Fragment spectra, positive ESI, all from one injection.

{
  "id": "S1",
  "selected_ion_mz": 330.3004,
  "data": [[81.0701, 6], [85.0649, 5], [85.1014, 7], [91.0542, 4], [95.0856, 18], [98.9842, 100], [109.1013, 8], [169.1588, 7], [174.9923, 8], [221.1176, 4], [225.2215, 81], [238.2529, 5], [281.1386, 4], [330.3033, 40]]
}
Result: Best ion formula, uncertain: C19H40NO3+. It comes off at 558 s.

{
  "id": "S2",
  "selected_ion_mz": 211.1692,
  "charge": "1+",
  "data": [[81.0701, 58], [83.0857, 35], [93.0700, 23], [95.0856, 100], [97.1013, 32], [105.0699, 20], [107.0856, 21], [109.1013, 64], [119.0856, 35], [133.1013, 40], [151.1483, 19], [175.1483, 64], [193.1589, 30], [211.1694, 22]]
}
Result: Likely the lipid FA 13:1;O (C13H24O3, [M+H-H2O]+). It comes off at 563 s.
Peak formulas, by exact mass: 81.0701 = C6H9+; 83.0857 = C6H11+; 93.0700 = C7H9+; 95.0856 = C7H11+; 97.1013 = C7H13+; 105.0699 = C8H9+; 107.0856 = C8H11+; 109.1013 = C8H13+; 133.1013 = C10H13+ (loss of C3H10O2); 151.1483 = C11H19+ (loss of C2H4O2); 175.1483 = C13H19+ (loss of 2 H2O); 193.1589 = C13H21O+ (loss of H2O); 211.1694 = C13H23O2+ (precursor)

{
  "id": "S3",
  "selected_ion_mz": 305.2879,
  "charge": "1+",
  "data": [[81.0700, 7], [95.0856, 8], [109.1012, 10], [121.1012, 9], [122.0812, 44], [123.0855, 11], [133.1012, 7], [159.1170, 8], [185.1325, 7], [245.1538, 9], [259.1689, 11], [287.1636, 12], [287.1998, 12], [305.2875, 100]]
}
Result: Fragments with one fitting formula: 95.0856 C7H11+, 81.0700 C6H9+. Formula: undetermined. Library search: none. It comes off at 571 s.

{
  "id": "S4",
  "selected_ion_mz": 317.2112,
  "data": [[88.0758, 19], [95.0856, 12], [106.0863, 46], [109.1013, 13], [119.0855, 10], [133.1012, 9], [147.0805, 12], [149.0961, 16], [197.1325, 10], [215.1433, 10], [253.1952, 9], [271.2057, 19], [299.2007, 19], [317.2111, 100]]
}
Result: The ion is C20H29O3+. It comes off at 603 s.
Peak formulas, by exact mass: 95.0856 = C7H11+; 109.1013 = C8H13+; 119.0855 = C9H11+; 133.1012 = C10H13+; 147.0805 = C10H11O+; 149.0961 = C10H13O+; 197.1325 = C15H17+; 215.1433 = C15H19O+; 253.1952 = C19H25+ (loss of CH2O2 + H2O); 271.2057 = C19H27O+ (loss of CH2O2); 299.2007 = C20H27O2+ (loss of H2O); 317.2111 = C20H29O3+ (precursor)

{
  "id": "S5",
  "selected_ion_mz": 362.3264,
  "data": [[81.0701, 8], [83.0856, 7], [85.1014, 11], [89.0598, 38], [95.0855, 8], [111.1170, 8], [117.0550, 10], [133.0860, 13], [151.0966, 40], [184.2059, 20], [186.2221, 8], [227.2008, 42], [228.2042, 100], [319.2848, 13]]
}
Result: Fragments with one fitting formula: 151.0966 C6H15O4+, 133.0860 C6H13O3+, 117.0550 C5H9O3+, 111.1170 C8H15+, 95.0855 C7H11+, 89.0598 C4H9O2+, 85.1014 C6H13+, 83.0856 C6H11+, 81.0701 C6H9+. Commonly read as 89.0598 (polyethylene glycol unit), though other structures fit. Formula: undetermined. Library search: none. It comes off at 657 s.

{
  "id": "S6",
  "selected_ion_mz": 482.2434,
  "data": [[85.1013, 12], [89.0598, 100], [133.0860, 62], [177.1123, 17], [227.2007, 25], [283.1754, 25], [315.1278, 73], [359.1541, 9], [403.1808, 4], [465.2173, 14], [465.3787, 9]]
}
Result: C23H42Cl2NO5+; most likely C23H38Cl2O5 as [M+NH4]+. No structure assigned. Likely class: Benzene and substituted derivatives. It comes off at 660 s.
Peak formulas, by exact mass: 85.1013 = C6H13+; 227.2007 = C14H27O2+; 465.2173 = C23H39Cl2O5+ (loss of NH3)
Candidates for C23H38Cl2O5 [M+NH4]+, with the chance of each: 12% CCCCCCCCCc1cc(Cl)c(OCCOCCOCCOCCO)c(Cl)c1 (in silico); 4% CCCCCCCCCc1ccc(OCCOCCOCCOCCO)c(Cl)c1Cl (in silico); 3% CCCCCCCCCc1cc(Cl)cc(Cl)c1OCCOCCOCCOCCO (in silico); 81% not listed

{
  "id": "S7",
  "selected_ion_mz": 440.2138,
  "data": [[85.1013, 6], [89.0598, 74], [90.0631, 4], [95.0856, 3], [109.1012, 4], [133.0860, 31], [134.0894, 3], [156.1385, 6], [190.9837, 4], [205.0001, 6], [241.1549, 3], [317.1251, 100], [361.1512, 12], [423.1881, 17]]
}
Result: Best ion formula, uncertain: C21H38Cl2NO4+. What was isolated is the M+2 isotope of that ion. It comes off at 662 s.

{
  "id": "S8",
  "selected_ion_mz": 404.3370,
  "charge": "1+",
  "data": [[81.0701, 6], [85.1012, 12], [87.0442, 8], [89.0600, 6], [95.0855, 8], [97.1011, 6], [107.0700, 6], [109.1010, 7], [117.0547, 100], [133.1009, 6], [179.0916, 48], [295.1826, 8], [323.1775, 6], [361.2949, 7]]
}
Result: Best ion formula, uncertain: C22H46NO5+. Another ion of the same compound would help confirm this. It comes off at 675 s.
Peak formulas, by exact mass: 81.0701 = C6H9+; 85.1012 = C6H13+; 87.0442 = C4H7O2+; 95.0855 = C7H11+; 97.1011 = C7H13+; 107.0700 = C4H11O3+; 109.1010 = C8H13+; 117.0547 = C5H9O3+; 133.1009 = C10H13+; 179.0916 = C7H15O5+; 361.2949 = C20H41O5+ (loss of C2H5N)

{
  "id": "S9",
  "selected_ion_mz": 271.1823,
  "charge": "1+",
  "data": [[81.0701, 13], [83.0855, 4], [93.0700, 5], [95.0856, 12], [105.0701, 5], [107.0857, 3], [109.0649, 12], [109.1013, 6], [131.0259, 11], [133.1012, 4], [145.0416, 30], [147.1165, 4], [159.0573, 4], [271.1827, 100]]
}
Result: Fragments with one fitting formula: 133.1012 C10H13+, 109.1013 C8H13+, 109.0649 C7H9O+, 107.0857 C8H11+, 105.0701 C8H9+, 95.0856 C7H11+, 93.0700 C7H9+, 83.0855 C6H11+, 81.0701 C6H9+. Formula candidates: C15H28O2P+ (score 0.12, explains 100%). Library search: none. It comes off at 676 s.

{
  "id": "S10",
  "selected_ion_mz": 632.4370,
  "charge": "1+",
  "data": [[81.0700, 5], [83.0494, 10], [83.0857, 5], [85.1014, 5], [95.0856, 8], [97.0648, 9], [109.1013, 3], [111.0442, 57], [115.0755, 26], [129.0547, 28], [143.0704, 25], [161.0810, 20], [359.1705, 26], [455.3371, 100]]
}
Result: Tentatively CCCCCCCCCCCCCCCC(=O)OCC(COC(=O)CCCCC(=O)OC)OC(=O)CCCCC(=O)OC or a related isomer (C33H58O10, [M+NH4]+). Likely class: Glycerolipids. It comes off at 713 s.
Peak formulas, by exact mass: 81.0700 = C6H9+; 83.0494 = C5H7O+; 83.0857 = C6H11+; 85.1014 = C6H13+; 95.0856 = C7H11+; 97.0648 = C6H9O+; 111.0442 = C6H7O2+; 115.0755 = C6H11O2+; 129.0547 = C6H9O3+; 143.0704 = C7H11O3+; 161.0810 = C7H13O4+; 359.1705 = C17H27O8+; 455.3371 = C26H47O6+
Candidates for C33H58O10 [M+NH4]+, with the chance of each: 13% CCCCCCCCCCCCCCCC(=O)OCC(COC(=O)CCCCC(=O)OC)OC(=O)CCCCC(=O)OC; 7% C=C(CCCCCCCCCCCCCC)OOCC(COC(=O)CCCCC(=O)OC)OC(=O)CCCCC(=O)OC; 80% not listed

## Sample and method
Source given for the study: environmental samples
MS platform: Q Exactive
This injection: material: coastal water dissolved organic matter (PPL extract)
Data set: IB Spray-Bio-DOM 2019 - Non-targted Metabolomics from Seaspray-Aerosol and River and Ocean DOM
